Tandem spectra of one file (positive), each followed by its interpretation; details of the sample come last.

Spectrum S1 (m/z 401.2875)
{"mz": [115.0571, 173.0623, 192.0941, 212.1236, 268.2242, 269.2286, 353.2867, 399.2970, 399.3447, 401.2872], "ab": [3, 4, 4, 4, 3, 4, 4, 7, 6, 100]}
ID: Best ion formula, uncertain: C20H42NaO6+. Another ion of the same compound would help confirm this. Retention 4.2 min.

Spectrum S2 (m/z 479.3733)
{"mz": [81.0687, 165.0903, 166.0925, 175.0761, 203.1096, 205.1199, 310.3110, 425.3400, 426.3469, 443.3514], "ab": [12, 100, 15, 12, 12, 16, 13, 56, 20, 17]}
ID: Best ion formula, uncertain: C29H51O5+. The call may need more than this one scan. Estimated probability 0.74. Retention 4.3 min.
Peak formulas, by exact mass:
443.3514 = C29H47O3+ (2 H2O lost)
426.3469 = C29H46O2+•
425.3400 = C29H45O2+ (3 H2O lost)
165.0903 = C10H13O2+
81.0687 = C6H9+
Possible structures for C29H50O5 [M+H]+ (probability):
0.19 Cc1c(C)c2c(c(C)c1O)CCC(C)(CCCC(C)CCCC(C)(O)CCC(O)C(C)(C)O)O2
0.07 Cc1c(C)c2c(c(C)c1O)CCC(C)(CCCC(CO)CCCC(CO)CCCC(C)CO)O2
0.04 CCC(O)C(O)CCC(C)(O)CCCC(C)CCCC1(C)CCc2c(C)c(O)c(C)c(C)c2O1
0.70 other

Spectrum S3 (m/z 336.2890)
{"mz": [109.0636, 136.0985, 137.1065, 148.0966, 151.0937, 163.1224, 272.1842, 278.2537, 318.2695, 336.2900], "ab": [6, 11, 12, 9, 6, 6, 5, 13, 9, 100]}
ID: Best ion formula, uncertain: C21H38NO2+. Retention 4.4 min.

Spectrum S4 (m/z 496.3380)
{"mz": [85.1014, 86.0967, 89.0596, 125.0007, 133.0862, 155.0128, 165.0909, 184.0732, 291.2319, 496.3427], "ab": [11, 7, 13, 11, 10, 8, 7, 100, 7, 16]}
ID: Best ion formula, uncertain: C24H51NO7P+. Class: Glycerophospholipids. Estimated probability 0.68. Retention 4.4 min.
Peak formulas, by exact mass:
496.3427 = C24H51NO7P+ precursor
184.0732 = C5H15NO4P+
165.0909 = C10H13O2+
86.0967 = C5H12N+
85.1014 = C6H13+

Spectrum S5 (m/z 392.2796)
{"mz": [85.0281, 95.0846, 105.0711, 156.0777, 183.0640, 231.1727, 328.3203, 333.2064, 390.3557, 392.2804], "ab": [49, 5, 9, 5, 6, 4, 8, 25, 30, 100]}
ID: Best ion formula, uncertain: C23H38NO4+. Class: Fatty Acyls. Estimated probability 0.89. Retention 4.4 min.
Peak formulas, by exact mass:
392.2804 = C23H38NO4+ precursor
333.2064 = C20H29O4+ (C3H9N lost)
231.1727 = C16H23O+ (C7H15NO3 lost)
183.0640 = C9H11O4+
95.0846 = C7H11+
85.0281 = C4H5O2+

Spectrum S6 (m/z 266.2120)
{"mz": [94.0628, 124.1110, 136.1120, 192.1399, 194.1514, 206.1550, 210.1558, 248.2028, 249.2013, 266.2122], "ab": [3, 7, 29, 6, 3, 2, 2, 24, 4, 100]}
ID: Likely formula C16H27NO2 ([M+H]+, ion C16H28NO2+). Retention 4.5 min.

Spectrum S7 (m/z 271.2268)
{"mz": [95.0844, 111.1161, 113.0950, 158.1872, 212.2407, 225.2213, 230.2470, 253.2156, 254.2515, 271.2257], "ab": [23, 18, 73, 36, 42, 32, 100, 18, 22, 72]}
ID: Best ion formula, uncertain: C16H31O3+. The call may need more than this one scan. Retention 4.5 min.

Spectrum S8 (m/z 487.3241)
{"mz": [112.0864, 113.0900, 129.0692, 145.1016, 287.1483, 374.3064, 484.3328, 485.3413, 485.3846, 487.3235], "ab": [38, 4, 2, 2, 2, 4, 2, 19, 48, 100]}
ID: Best ion formula, uncertain: C24H48NaO8+. Another ion of the same compound would help confirm this. Retention 4.5 min.

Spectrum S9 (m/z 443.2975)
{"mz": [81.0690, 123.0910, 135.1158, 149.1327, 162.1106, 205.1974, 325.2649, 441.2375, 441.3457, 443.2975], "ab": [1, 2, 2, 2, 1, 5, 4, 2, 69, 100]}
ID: Composition C22H44NaO7+; not identified further. Another ion of the same compound would help confirm this. Retention 4.6 min.

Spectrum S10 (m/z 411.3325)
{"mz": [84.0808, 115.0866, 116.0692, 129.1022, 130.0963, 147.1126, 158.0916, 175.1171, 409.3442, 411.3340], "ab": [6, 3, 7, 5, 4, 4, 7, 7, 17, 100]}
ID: Likely formula C22H42N4O3 ([M+H]+, ion C22H43N4O3+). Class: Carboxylic acids and derivatives. Estimated probability 0.75. Retention 4.6 min.
Peak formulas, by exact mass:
411.3340 = C22H43N4O3+ precursor
158.0916 = C6H12N3O2+
147.1126 = C6H15N2O2+
130.0963 = C5H12N3O+
129.1022 = C6H13N2O+
115.0866 = C5H11N2O+
84.0808 = C5H10N+

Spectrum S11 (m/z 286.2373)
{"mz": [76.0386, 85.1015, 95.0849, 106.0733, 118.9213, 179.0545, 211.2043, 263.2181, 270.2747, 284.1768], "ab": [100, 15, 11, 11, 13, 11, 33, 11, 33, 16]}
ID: [M+H]+ of C16H31NO3; a weak lead is Gly-C14:0, CCCCCCCCCCCCCC(=O)NCC(=O)O or something close to it. Class: Carboxylic acids and derivatives. Estimated probability 0.54. Retention 4.6 min.
Peak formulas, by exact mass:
211.2043 = C14H27O+ (C2H5NO2 lost)
95.0849 = C7H11+ (C9H21NO3 lost)
85.1015 = C6H13+
76.0386 = C2H6NO2+
Possible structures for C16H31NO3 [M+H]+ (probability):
0.54 Gly-C14:0, CCCCCCCCCCCCCC(=O)NCC(=O)O
0.46 other

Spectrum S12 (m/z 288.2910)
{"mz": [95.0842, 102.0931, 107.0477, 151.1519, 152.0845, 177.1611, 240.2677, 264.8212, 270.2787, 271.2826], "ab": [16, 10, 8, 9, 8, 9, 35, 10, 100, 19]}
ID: Precursor loses H2O to 270.2787. Formula candidates: C17H38NO2+ 0.32. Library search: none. Retention 4.7 min.

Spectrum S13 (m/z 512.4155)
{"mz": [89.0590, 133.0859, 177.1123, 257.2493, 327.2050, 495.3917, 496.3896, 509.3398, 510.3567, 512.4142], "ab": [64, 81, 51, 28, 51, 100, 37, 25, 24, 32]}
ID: Composition C26H58NO8+; not identified further. This scan alone may not settle the call. Retention 4.7 min.

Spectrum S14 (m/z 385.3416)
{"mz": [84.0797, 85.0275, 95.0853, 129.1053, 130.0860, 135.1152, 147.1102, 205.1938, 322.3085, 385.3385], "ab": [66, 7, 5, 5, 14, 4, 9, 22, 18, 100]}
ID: By mass alone: 130.0860 C6H12NO2+, 95.0853 C7H11+, 85.0275 C4H5O2+. No formula scored well. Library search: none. Retention 4.8 min.

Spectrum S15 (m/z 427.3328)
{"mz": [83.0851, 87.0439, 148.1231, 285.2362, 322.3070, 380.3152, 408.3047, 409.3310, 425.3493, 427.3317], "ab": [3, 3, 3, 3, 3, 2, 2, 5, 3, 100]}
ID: By mass alone: 87.0439 C4H7O2+, 83.0851 C6H11+. No formula scored well. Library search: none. Retention 4.8 min.

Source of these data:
Species: Homo sapiens
Instrument: maXis
This injection: method: maXis QTOF LC-MS; treatment: diet with more than 30 types of plants
Project: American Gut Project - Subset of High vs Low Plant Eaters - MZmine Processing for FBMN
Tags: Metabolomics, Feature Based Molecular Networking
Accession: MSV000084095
